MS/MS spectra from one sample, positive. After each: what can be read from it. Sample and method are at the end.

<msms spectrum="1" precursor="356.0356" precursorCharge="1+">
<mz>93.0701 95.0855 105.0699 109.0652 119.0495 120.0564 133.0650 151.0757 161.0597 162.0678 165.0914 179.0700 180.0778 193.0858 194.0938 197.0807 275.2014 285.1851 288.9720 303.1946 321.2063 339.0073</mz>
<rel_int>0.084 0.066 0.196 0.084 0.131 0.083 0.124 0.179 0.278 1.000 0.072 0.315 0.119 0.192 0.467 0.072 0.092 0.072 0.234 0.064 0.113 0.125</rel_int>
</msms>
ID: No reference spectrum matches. Tentative formulas, best first: C15H15ClNO5S+, score 0.39. Low-mass fragments fit 151.0757 C9H11O2+, 109.0652 C7H9O+, 105.0699 C8H9+, 95.0855 C7H11+, 93.0701 C7H9+. It comes off at 515 s.

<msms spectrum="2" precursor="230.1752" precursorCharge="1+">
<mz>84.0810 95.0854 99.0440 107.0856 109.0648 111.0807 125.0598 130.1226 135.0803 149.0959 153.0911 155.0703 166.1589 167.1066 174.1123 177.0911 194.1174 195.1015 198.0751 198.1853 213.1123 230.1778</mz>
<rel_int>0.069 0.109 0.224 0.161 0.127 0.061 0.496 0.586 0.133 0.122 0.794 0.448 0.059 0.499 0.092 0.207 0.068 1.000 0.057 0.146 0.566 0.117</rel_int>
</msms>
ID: Composition C12H24NO3+; not identified further. It comes off at 244 s.
Fragment ions: 230.1778 precursor | 174.1123 C8H16NO3+ | 167.1066 C10H15O2+ | 166.1589 C11H20N+ | 153.0911 C9H13O2+ | 149.0959 C10H13O+ | 135.0803 C9H11O+ | 125.0598 C7H9O2+ | 111.0807 C7H11O+ | 109.0648 C7H9O+ | 107.0856 C8H11+ | 99.0440 C5H7O2+ | 95.0854 C7H11+

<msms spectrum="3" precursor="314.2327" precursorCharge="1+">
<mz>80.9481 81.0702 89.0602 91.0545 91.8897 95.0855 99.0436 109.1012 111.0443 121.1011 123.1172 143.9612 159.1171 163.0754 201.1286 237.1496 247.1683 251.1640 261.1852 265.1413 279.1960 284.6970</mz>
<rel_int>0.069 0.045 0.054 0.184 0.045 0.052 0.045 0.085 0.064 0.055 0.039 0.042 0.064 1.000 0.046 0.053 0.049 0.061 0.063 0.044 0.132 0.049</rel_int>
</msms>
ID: Tentative composition C17H32NO4+. It comes off at 527 s.
Fragment ions: 279.1960 C17H27O3+ | 261.1852 C17H25O2+ | 251.1640 C15H23O3+ | 237.1496 C14H21O3+ | 163.0754 C10H11O2+ | 159.1171 C12H15+ | 121.1011 C9H13+ | 111.0443 C6H7O2+ | 109.1012 C8H13+ | 99.0436 C5H7O2+ | 95.0855 C7H11+ | 91.0545 C7H7+ | 81.0702 C6H9+

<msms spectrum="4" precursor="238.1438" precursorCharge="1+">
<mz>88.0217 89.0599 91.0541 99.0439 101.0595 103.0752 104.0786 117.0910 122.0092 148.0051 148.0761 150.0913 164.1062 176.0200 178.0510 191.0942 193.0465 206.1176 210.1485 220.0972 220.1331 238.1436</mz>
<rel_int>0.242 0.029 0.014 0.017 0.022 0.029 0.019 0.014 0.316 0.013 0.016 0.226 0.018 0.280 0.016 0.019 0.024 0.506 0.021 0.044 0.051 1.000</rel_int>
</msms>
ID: Tentative composition C13H20NO3+. It comes off at 238 s.

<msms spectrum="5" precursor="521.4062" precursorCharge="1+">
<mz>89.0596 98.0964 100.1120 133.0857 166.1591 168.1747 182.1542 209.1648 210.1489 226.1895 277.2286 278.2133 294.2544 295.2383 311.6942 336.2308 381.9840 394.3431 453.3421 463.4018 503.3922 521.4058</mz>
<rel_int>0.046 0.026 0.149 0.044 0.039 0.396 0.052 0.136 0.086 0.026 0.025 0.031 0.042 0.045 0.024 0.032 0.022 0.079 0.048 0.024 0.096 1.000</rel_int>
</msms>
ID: Ion C29H53N4O4+, likely [M+H]+ of C29H52N4O4; structure open. It comes off at 429 s.
Fragment ions: 521.4058 precursor | 463.4018 C27H51N4O2+ | 394.3431 C23H44N3O2+ | 295.2383 C17H31N2O2+ | 294.2544 C17H32N3O+ | 277.2286 C17H29N2O+ | 210.1489 C12H20NO2+ | 209.1648 C12H21N2O+ | 182.1542 C11H20NO+ | 168.1747 C11H22N+ | 166.1591 C11H20N+ | 100.1120 C6H14N+ | 98.0964 C6H12N+

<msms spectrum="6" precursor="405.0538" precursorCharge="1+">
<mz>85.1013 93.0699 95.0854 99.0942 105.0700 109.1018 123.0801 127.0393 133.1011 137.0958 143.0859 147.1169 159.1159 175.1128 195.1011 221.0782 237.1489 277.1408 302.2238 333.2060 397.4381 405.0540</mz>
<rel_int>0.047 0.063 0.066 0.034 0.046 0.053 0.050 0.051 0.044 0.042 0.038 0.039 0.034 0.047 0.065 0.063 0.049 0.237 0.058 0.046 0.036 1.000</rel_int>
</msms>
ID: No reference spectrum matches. Formula: undetermined. Low-mass fragments fit 147.1169 C11H15+, 143.0859 C11H11+, 137.0958 C9H13O+, 133.1011 C10H13+, 127.0393 C6H7O3+, 123.0801 C8H11O+, 109.1018 C8H13+, 105.0700 C8H9+, 95.0854 C7H11+, 93.0699 C7H9+, 85.1013 C6H13+. It comes off at 596 s.

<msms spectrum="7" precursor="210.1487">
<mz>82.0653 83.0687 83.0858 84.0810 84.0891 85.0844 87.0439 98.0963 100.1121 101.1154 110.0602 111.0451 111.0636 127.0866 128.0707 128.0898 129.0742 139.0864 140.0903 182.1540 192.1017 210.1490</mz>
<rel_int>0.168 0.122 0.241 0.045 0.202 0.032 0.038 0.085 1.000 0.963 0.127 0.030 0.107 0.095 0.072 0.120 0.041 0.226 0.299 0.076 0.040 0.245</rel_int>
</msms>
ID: Tentative composition C12H20NO2+. It comes off at 182 s.

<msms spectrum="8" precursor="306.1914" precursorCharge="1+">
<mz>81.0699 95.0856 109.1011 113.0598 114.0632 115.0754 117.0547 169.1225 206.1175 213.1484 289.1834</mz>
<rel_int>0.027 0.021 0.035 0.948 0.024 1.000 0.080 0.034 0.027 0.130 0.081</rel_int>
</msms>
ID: Ion C14H28NO6+, likely [M+NH4]+ of C14H24O6; structure open. It comes off at 536 s.
Fragment ions: 213.1484 C12H21O3+ | 117.0547 C5H9O3+ | 115.0754 C6H11O2+ | 113.0598 C6H9O2+

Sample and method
Source given for the study: environmental samples
Mass spectrometer: Q Exactive
Setting: coral reef
Material: reef water dissolved organic matter
Data set: Moorea2021 Diel PearlJam Recharge
